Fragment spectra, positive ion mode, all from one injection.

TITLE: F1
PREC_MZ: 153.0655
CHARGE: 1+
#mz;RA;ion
56.9653;10;
61.0401;11;
68.0078;19;
72.0810;12;
77.0130;33;C4HN2+ (C3H8O2 lost)
83.0606;4;
86.0180;9;
89.0226;10;
91.0235;11;
92.0495;4;C6H6N+ (CH3NO2 lost)
95.0602;17;C5H7N2+ (C2H2O2 lost)
96.0808;3;
100.0287;55;
108.0445;3;
109.0339;12;
109.0758;5;C6H9N2+ (CO2 lost)
111.0917;12;
112.0760;16;
112.0869;8;
136.0393;100;C7H6NO2+ (NH3 lost)
136.0868;4;
153.0659;89;C7H9N2O2+ precursor
C7H9N2O2+; most likely C7H8N2O2 as [M+H]+. No structure assigned. Estimated probability 0.73. Observed at 56 s.
Structure candidates for C7H8N2O2 [M+H]+, most likely first: N1-Methyl-4-pyridone-3-carboxamide, Cn1ccc(=O)c(C(N)=O)c1 0.06; 4-Hydrazinobenzoic acid, NNc1ccc(C(=O)O)cc1 0.04; 3,4-Diaminobenzoic acid, Nc1ccc(C(=O)O)cc1N 0.03; not listed 0.87

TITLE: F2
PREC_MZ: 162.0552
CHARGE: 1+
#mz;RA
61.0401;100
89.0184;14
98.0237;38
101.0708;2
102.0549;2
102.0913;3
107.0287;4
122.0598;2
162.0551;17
Ion formula probably C9H8NO2+. Another ion of the same compound would help confirm this. Some main peaks are unassigned, so the spectrum may be mixed. Observed at 48 s.

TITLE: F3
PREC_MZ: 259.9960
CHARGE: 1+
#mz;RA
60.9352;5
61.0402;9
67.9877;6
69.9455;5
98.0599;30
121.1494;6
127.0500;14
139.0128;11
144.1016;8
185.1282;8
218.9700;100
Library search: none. Tentative formulas, best first: C10H11ClNOS2+, score 0.14. Observed at 46 s.

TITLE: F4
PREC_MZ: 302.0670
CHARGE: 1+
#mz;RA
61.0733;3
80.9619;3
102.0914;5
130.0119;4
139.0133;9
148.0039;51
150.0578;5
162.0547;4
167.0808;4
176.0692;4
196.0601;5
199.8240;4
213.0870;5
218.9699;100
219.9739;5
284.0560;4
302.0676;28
The ion is C10H17NNaO6S+. This scan alone may not settle the call. Some main peaks are unassigned, so the spectrum may be mixed. Observed at 53 s.

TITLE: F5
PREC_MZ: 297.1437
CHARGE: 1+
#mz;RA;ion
84.0810;1;
86.0966;1;
114.0662;1;
126.0549;2;C6H8NO2+ (C8H13NO3 lost)
192.1017;32;C11H14NO2+ (C3H7NO3 lost)
193.1051;4;
194.1176;3;C11H16NO2+ (C3H5NO3 lost)
210.1122;6;C11H16NO3+ (C3H5NO2 lost)
211.1437;1;
253.1541;1;C13H21N2O3+ (CO2 lost)
255.1336;7;C12H19N2O4+ (C2H2O lost)
256.1365;1;
279.1322;2;
297.1437;100;C14H21N2O5+ precursor
C14H21N2O5+; most likely C14H20N2O5 as [M+H]+. No structure assigned. Estimated probability 0.86. Observed at 40 s.
Structure candidates for C14H20N2O5 [M+H]+, most likely first: CC(=O)NC(CCCCn1cc(O)c(=O)cc1C)C(=O)O (in silico) 0.10; CC(=O)NC(CCCCn1ccc(=O)c(O)c1C)C(=O)O (in silico) 0.05; CC(=O)NC(CCCCNCC(=O)c1ccco1)C(=O)O (in silico) 0.03; not listed 0.82

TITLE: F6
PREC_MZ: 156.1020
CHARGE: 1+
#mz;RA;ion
58.0655;2;
61.0400;5;
69.0702;3;
70.0655;5;C4H8N+ (C4H6O2 lost)
85.0284;8;C4H5O2+ (C4H9N lost)
88.0760;5;C4H10NO+ (C4H4O lost)
97.0649;3;
98.0601;5;C5H8NO+ (C3H6O lost)
100.0757;3;
112.0758;8;C6H10NO+ (C2H4O lost)
113.1073;2;
114.0662;85;
114.0914;27;C6H12NO+ (C2H2O lost)
115.0689;4;
115.0762;2;
115.0866;5;
115.0944;2;
116.0706;81;C5H10NO2+ (C3H4 lost)
137.0426;6;
138.0912;5;C8H12NO+ (H2O lost)
139.0857;2;
156.1020;100;C8H14NO2+ precursor
Ion formula probably C8H14NO2+. Estimated probability 0.78. Observed at 46 s.

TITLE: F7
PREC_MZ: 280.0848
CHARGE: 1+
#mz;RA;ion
60.0812;80;C3H10N+
61.0401;6;
81.0701;9;C6H9+ (C4H9NO6S lost)
90.0550;8;C3H8NO2+ (C7H10O4S lost)
93.0698;12;C7H9+ (C3H9NO6S lost)
109.0649;38;C7H9O+ (C3H9NO5S lost)
120.0805;11;C8H10N+ (C2H8O6S lost)
126.0219;37;C2H8NO3S+ (C8H10O3 lost)
135.0803;8;C9H11O+ (CH7NO5S lost)
137.0596;100;C8H9O2+ (C2H9NO4S lost)
149.0232;23;C8H5O3+ (C2H13NO3S lost)
162.0212;8;C5H8NO3S+ (C5H10O3 lost)
163.0749;33;
165.0897;7;
166.0863;7;C9H12NO2+ (CH6O4S lost)
175.1237;8;
181.0858;13;C10H13O3+ (H5NO3S lost)
199.0963;12;C10H15O4+ (H3NO2S lost)
203.0913;14;C9H15O5+ (CH3NOS lost)
234.0640;6;
262.0747;14;C10H16NO5S+ (H2O lost)
263.0948;23;
Ion formula probably C10H18NO6S+. Estimated probability 0.80. Observed at 54 s.

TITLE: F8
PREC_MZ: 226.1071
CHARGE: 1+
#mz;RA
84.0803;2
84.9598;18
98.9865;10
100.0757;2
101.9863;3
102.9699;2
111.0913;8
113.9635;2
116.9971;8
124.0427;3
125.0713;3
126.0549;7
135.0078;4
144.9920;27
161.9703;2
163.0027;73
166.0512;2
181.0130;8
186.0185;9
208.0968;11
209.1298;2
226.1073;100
Ion formula probably C11H16NO4+. Another ion of the same compound would help confirm this. Some main peaks are unassigned, so the spectrum may be mixed. Observed at 47 s.

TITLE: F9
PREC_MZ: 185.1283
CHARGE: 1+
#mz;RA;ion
61.0403;2;
84.9598;8;
85.0398;2;
98.0599;5;C5H8NO+ (C4H9NO lost)
99.0440;5;C5H7O2+ (C4H10N2 lost)
100.0757;7;C5H10NO+ (C4H7NO lost)
101.0711;2;
122.0842;3;
125.1074;29;C7H13N2+ (C2H4O2 lost)
126.0913;100;C7H12NO+ (piece *CCCN1CCCC1=O)
127.0946;8;
139.0390;3;
139.0865;5;C7H11N2O+ (C2H6O lost)
140.1076;2;
143.1182;19;C7H15N2O+ (C2H2O lost)
167.0164;28;
167.0818;13;
168.0193;3;
168.1017;8;C9H14NO2+ (NH3 lost)
185.1285;30;C9H17N2O2+ precursor
[M+H]+ of C9H16N2O2, probably N-[3-(2-oxopyrrolidin-1-yl)propyl]acetamide, CC(=O)NCCCN1CCCC1=O. Estimated probability 0.73. Observed at 49 s.
Structure candidates for C9H16N2O2 [M+H]+, most likely first: N-[3-(2-oxopyrrolidin-1-yl)propyl]acetamide, CC(=O)NCCCN1CCCC1=O 0.73; not listed 0.27

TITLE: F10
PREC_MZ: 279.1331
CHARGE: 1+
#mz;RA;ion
61.0401;2;
81.0702;5;C6H9+ (C8H10N2O4 lost)
86.0602;6;C4H8NO+ (C10H11NO3 lost)
109.0648;37;C7H9O+ (C7H10N2O3 lost)
116.0706;6;C5H10NO2+ (C9H9NO2 lost)
120.0807;77;C8H10N+ (C6H9NO4 lost)
121.0841;7;
126.0219;43;
130.0500;5;C5H8NO3+ (C9H11NO lost)
132.0655;98;C5H10NO3+ (C9H9NO lost)
133.0684;2;
136.0757;6;C8H10NO+ (C6H9NO3 lost)
137.0597;100;C8H9O2+ (C6H10N2O2 lost)
151.0753;2;
204.0440;3;
218.1019;2;
234.0798;2;
262.0736;19;
279.1341;17;C14H19N2O4+ precursor
[M+H]+ of C14H18N2O4; a weak lead is NC(Cc1ccccc1)C(=O)N1CC(O)CC1C(=O)O or something close to it. Likely class: Carboxylic acids and derivatives. Estimated probability 0.69. Observed at 41 s.
Structure candidates for C14H18N2O4 [M+H]+, most likely first: NC(Cc1ccccc1)C(=O)N1CC(O)CC1C(=O)O 0.69; NC(Cc1ccccc1)C(=O)OC1CNC(C(=O)O)C1 0.03; not listed 0.28

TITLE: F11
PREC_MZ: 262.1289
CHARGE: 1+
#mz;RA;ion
61.0402;6;
86.0601;4;C4H8NO+ (C7H12O5 lost)
98.0600;12;C5H8NO+ (C6H12O5 lost)
100.0755;27;C5H10NO+ (C6H10O5 lost)
112.0755;22;C6H10NO+ (C5H10O5 lost)
130.0494;7;C5H8NO3+ (C6H12O3 lost)
131.9853;5;
132.9692;7;
144.0653;6;C6H10NO3+ (C5H10O3 lost)
149.9959;14;
160.9642;13;
174.9915;29;
178.9747;14;
193.0016;31;
196.0967;11;C10H14NO3+ (CH6O3 lost)
208.0970;41;C11H14NO3+ (3 H2O lost)
216.0165;5;
220.9969;5;
226.1076;17;C11H16NO4+ (2 H2O lost)
243.0423;6;
244.1185;100;C11H18NO5+ (H2O lost)
245.1213;6;
Ion formula probably C11H20NO6+. Estimated probability 0.61. Observed at 39 s.
Structure candidates for C11H19NO6 [M+H]+, most likely first: CCC=CC(=O)NC(C=O)C(O)C(O)C(O)CO 0.14; not listed 0.86

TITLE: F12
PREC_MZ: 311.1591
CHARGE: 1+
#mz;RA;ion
60.0447;2;C2H6NO+
61.0400;7;
81.0697;1;C6H9+
84.0808;16;C5H10N+
86.0964;6;C5H12N+
110.0962;1;C7H12N+
124.0758;2;C7H10NO+ (C8H13NO4 lost)
126.0218;4;
126.0912;6;C7H12NO+ (C8H11NO4 lost)
130.0867;9;C6H12NO2+ (C9H11NO3 lost)
133.1011;1;C10H13+ (C5H10N2O5 lost)
134.0595;1;C8H8NO+ (C7H15NO4 lost)
136.0753;1;C8H10NO+ (C7H13NO4 lost)
140.0706;18;C7H10NO2+ (C8H13NO3 lost)
146.0468;1;
154.0261;1;
154.0867;1;C8H12NO2+ (C7H11NO3 lost)
156.0766;1;
256.1875;1;
269.1489;5;C13H21N2O4+ (C2H2O lost)
294.1381;1;
311.1594;100;C15H23N2O5+ precursor
C15H23N2O5+; most likely C15H22N2O5 as [M+H]+. No structure assigned. Likely class: Carboxylic acids and derivatives. Estimated probability 0.78. Observed at 50 s.

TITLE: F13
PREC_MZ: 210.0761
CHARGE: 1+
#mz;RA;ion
61.0400;4;
76.0395;67;C2H6NO2+ (C8H6O2 lost)
85.0650;9;C5H9O+ (C5H3NO3 lost)
86.0602;5;C4H8NO+ (C6H4O3 lost)
89.0597;4;
107.0491;100;C7H7O+ hydroxybenzyl
108.0526;9;
109.1015;2;
111.0916;2;
136.0758;2;
147.0251;18;
151.0964;4;
165.0354;5;
210.0755;2;C10H12NO4+ precursor
[M+H]+ of C10H11NO4, probably 4-Hydroxyphenylacetylglycine, O=C(O)CNC(=O)Cc1ccc(O)cc1. Estimated probability 0.81. Observed at 39 s.
Structure candidates for C10H11NO4 [M+H]+, most likely first: 4-Hydroxyphenylacetylglycine, O=C(O)CNC(=O)Cc1ccc(O)cc1 0.81; not listed 0.19

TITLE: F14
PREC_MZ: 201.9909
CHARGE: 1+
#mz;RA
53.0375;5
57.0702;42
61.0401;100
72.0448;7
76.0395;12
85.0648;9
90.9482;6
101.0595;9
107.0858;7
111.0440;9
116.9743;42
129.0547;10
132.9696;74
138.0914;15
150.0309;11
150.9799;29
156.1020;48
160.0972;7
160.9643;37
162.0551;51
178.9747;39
Likely inorganic or metal-containing ion. This scan alone may not settle the call. Estimated probability 0.78. Observed at 50 s.

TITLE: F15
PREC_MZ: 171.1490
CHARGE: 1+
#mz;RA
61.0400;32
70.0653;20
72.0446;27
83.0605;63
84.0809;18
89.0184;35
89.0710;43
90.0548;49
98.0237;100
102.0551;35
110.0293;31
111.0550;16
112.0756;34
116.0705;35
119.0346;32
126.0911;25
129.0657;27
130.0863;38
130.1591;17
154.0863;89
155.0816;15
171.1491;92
Ion formula probably C9H19N2O+. This spectrum alone may not be enough to confirm it. Some main peaks are unassigned, so the spectrum may be mixed. Observed at 52 s.

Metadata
Organism or sample type: Rattus norvegicus
Instrument: Q Exactive
Preparation in this study: Thermo Q Exactive, C18 reversed-phase UHPLC, positive polarity LC-MS/MS, 5 uL injection.
Study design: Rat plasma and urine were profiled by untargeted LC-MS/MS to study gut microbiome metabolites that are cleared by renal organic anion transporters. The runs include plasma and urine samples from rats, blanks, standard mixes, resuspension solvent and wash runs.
Run details: method: C18 RP-UHPLC, Q Exactive, positive mode; material: urine
Repository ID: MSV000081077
